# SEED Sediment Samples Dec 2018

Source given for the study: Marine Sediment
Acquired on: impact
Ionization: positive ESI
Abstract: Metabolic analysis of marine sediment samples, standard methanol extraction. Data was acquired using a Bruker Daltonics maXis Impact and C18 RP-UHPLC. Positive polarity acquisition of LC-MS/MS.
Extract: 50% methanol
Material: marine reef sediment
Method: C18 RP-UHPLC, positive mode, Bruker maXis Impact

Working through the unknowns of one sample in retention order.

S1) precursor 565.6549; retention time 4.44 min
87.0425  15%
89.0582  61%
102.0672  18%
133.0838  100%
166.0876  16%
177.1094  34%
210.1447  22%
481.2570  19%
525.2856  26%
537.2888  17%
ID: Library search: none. No formula scored well. Low-mass fragments fit 89.0582 C4H9O2+, 87.0425 C4H7O2+.

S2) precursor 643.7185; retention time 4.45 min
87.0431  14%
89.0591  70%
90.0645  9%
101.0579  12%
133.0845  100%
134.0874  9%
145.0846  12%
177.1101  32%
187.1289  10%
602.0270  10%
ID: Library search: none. No formula scored well. Low-mass fragments fit 89.0591 C4H9O2+, 87.0431 C4H7O2+.

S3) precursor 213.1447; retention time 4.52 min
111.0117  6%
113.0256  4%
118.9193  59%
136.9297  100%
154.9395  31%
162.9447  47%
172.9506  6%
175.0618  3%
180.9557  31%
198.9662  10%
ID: Reads as inorganic or metal-containing ion.

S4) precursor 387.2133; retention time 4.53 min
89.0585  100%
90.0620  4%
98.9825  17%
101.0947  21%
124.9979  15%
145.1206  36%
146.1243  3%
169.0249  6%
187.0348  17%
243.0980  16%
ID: Fragments: 145.1206 C8H17O2+, 89.0585 C4H9O2+. Likely bis[2-(2-butoxyethoxy)ethyl] hydrogen phosphate, CCCCOCCOCCOP(=O)(O)OCCOCCOCCCC (C16H35O8P, [M+H]+). Class: Organic phosphoric acids and derivatives.
Structure candidates for C16H35O8P [M+H]+, most likely first: 70% bis[2-(2-butoxyethoxy)ethyl] hydrogen phosphate, CCCCOCCOCCOP(=O)(O)OCCOCCOCCCC; 30% something else

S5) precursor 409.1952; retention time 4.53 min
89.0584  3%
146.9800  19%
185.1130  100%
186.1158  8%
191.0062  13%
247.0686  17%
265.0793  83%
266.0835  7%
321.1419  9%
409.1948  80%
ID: Assigned ions: 265.0793 C8H19NaO6P+, 247.0686 C8H17NaO5P+, 191.0062 C4H9NaO5P+, 185.1130 C8H18NaO3+, 146.9800 C2H5NaO4P+. [M+Na]+ of C16H35O8P; best candidate, uncertain: bis[2-(2-butoxyethoxy)ethyl] hydrogen phosphate, CCCCOCCOCCOP(=O)(O)OCCOCCOCCCC. Class: Organic phosphoric acids and derivatives.
Structure candidates for C16H35O8P [M+Na]+, most likely first: 69% bis[2-(2-butoxyethoxy)ethyl] hydrogen phosphate, CCCCOCCOCCOP(=O)(O)OCCOCCOCCCC; 31% something else

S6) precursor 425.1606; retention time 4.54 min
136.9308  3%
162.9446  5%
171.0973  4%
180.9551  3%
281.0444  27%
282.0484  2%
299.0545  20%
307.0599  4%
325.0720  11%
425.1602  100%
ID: Reads as metal adduct ion.

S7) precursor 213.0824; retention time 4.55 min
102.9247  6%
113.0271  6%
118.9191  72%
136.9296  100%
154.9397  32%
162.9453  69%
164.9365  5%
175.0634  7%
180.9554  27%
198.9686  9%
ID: Reads as inorganic or metal-containing ion.

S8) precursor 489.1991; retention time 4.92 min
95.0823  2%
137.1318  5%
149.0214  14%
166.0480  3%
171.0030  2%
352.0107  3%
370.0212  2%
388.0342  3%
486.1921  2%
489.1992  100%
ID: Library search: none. No formula scored well. Low-mass fragments fit 137.1318 C10H17+.

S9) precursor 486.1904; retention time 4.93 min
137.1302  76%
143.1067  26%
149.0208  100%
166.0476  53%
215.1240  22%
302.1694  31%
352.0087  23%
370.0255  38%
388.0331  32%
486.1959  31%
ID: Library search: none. No formula scored well.

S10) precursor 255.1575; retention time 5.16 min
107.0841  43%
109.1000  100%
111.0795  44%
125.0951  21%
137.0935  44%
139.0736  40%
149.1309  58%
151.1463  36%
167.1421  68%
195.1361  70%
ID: Ion C14H23O4+, likely [M+H]+ of C14H22O4; structure open. This scan alone may not settle the call.

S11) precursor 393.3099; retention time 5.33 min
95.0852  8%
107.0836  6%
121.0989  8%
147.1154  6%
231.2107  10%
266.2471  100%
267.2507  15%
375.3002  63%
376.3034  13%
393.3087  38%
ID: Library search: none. No formula scored well. Low-mass fragments fit 147.1154 C11H15+, 95.0852 C7H11+.

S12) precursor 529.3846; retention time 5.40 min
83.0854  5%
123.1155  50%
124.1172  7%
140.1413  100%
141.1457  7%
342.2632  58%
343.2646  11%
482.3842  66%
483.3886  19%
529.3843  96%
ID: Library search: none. No formula scored well. Low-mass fragments fit 140.1413 C9H18N+, 123.1155 C9H15+.

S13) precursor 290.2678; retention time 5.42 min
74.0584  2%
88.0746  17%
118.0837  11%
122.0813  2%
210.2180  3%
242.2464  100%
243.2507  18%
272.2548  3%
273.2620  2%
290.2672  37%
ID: Ion C16H36NO3+, likely [M+H]+ of C16H35NO3; structure open. Class: Organonitrogen compounds.
Structure candidates for C16H35NO3 [M+H]+, most likely first: 46% N,N-bis(2-hydroxyethyl)dodecan-1-amine oxide, CCCCCCCCCCCC[N+]([O-])(CCO)CCO; 54% something else

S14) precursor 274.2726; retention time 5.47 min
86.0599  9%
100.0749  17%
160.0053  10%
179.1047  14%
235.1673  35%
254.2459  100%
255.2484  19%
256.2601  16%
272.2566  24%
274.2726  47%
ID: The ion is C16H36NO2+.

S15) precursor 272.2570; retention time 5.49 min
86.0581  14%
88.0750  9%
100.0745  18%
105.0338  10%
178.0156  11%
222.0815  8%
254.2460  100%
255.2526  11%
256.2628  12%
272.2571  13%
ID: Main product ions: 254.2460 C16H32NO+, 100.0745 C5H10NO+, 88.0750 C4H10NO+, 86.0581 C4H8NO+. Ion C16H34NO2+, likely [M+H]+ of C16H33NO2; structure open.
Structure candidates for C16H33NO2 [M+H]+, most likely first: 11% CCCCCCCCCCCCN1CCOC(O)C1 (in silico); 89% something else

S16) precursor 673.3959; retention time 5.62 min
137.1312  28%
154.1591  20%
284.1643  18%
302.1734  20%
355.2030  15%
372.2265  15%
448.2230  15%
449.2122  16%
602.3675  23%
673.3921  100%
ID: Fragment formulas: 449.2122 C25H29N4O4+, 137.1312 C10H17+. Ion formula probably C39H53N4O6+.

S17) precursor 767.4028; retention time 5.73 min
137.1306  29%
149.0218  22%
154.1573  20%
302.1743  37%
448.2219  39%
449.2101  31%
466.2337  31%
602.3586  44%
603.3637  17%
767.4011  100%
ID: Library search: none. No formula scored well. Low-mass fragments fit 154.1573 C10H20N+, 137.1306 C10H17+.

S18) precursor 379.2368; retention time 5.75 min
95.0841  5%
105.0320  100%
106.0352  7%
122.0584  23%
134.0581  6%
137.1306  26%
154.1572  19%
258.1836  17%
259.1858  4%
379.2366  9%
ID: [M+H]+ of C24H30N2O2; best candidate, uncertain: N-[(5-benzamido-1,3,3-trimethylcyclohexyl)methyl]benzamide, CC1(C)CC(NC(=O)c2ccccc2)CC(C)(CNC(=O)c2ccccc2)C1. Class: Benzene and substituted derivatives.
Structure candidates for C24H30N2O2 [M+H]+, most likely first: 65% N-[(5-benzamido-1,3,3-trimethylcyclohexyl)methyl]benzamide, CC1(C)CC(NC(=O)c2ccccc2)CC(C)(CNC(=O)c2ccccc2)C1; 4% N-[4-(2-benzamidopropan-2-yl)-1-methylcyclohexyl]benzamide, CC1(NC(=O)c2ccccc2)CCC(C(C)(C)NC(=O)c2ccccc2)CC1; 31% something else

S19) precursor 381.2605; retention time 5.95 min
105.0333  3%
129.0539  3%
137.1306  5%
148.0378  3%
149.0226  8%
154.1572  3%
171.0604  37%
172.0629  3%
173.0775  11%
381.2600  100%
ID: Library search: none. No formula scored well. Low-mass fragments fit 154.1572 C10H20N+.

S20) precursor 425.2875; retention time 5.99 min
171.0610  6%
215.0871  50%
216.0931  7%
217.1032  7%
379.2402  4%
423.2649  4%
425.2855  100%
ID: Fragments: 379.2402 C20H36NaO5+, 171.0610 C6H12NaO4+. Ion C22H42NaO6+, likely [M+Na]+ of C22H42O6; structure open.

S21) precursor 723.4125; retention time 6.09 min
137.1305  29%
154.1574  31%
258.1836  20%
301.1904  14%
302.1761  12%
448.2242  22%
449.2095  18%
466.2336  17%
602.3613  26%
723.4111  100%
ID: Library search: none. No formula scored well. Low-mass fragments fit 154.1574 C10H20N+.

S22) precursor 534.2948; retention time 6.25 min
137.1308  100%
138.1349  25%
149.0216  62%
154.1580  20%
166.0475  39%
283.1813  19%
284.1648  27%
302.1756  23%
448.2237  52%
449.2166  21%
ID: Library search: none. No formula scored well. Low-mass fragments fit 154.1580 C10H20N+, 137.1308 C10H17+.

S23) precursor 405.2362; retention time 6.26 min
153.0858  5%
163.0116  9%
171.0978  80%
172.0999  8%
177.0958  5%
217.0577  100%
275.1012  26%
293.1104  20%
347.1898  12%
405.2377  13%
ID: Fragments: 347.1898 C15H33NaO5P+, 293.1104 C10H23NaO6P+, 217.0577 C7H15NaO4P+, 171.0978 C7H16NaO3+, 163.0116 C3H9NaO4P+, 153.0858 C7H14NaO2+. Ion C18H39NaO6P+, likely [M+Na]+ of C18H39O6P; structure open.

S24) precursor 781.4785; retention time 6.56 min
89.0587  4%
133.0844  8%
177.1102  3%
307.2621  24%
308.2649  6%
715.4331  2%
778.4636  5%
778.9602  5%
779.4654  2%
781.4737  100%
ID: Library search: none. No formula scored well. Low-mass fragments fit 89.0587 C4H9O2+.

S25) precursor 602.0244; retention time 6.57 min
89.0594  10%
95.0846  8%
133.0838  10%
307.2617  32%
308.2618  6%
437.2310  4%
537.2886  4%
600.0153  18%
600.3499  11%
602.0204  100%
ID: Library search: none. No formula scored well. Low-mass fragments fit 95.0846 C7H11+, 89.0594 C4H9O2+.

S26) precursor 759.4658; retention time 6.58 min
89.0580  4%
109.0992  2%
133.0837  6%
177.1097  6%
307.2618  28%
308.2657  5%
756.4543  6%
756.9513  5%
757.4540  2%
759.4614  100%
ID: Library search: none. Ranked ion formulas (unconfirmed): C43H67O11+ (69% of fragment height); C41H68NaO11+ (76% of fragment height). Low-mass fragments fit 89.0580 C4H9O2+.

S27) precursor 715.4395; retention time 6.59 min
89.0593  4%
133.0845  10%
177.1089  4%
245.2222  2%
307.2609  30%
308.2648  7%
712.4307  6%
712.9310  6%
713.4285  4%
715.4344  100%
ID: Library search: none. Ranked ion formulas (unconfirmed): C41H63O10+ (62% of fragment height). Low-mass fragments fit 89.0593 C4H9O2+.

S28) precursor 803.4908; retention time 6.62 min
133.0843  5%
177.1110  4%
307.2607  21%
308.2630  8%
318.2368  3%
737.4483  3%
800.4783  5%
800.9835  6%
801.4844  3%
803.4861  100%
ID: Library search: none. No formula scored well.

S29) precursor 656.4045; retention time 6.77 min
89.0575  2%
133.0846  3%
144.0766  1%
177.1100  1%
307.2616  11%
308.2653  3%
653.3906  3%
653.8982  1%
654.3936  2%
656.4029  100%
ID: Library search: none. No formula scored well. Low-mass fragments fit 89.0575 C4H9O2+.

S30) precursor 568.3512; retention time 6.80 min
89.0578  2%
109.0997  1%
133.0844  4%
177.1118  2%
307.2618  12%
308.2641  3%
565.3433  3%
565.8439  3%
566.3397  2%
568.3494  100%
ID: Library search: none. No formula scored well. Low-mass fragments fit 109.0997 C8H13+, 89.0578 C4H9O2+.

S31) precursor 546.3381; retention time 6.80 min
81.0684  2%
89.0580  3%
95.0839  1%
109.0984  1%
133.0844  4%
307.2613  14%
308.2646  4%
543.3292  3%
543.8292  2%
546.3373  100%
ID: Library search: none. No formula scored well. Low-mass fragments fit 89.0580 C4H9O2+.

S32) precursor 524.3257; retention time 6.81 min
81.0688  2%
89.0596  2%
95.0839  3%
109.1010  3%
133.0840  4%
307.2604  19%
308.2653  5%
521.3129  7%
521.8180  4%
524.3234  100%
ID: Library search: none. No formula scored well. Low-mass fragments fit 109.1010 C8H13+, 89.0596 C4H9O2+, 81.0688 C6H9+.

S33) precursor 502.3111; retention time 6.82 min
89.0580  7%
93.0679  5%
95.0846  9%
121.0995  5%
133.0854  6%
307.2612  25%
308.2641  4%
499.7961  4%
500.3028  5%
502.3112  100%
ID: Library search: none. No formula scored well. Low-mass fragments fit 95.0846 C7H11+, 89.0580 C4H9O2+.

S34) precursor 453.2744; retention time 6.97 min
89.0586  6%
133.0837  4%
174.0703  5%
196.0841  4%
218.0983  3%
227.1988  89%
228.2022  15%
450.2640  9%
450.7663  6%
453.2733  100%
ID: [M+H]+ of C27H36N2O4; best candidate, uncertain: Repaglinide, CCOc1cc(CC(=O)NC(CC(C)C)c2ccccc2N2CCCCC2)ccc1C(=O)O. This scan alone may not settle the call.
Structure candidates for C27H36N2O4 [M+H]+, most likely first: 56% Repaglinide, CCOc1cc(CC(=O)NC(CC(C)C)c2ccccc2N2CCCCC2)ccc1C(=O)O; 44% something else
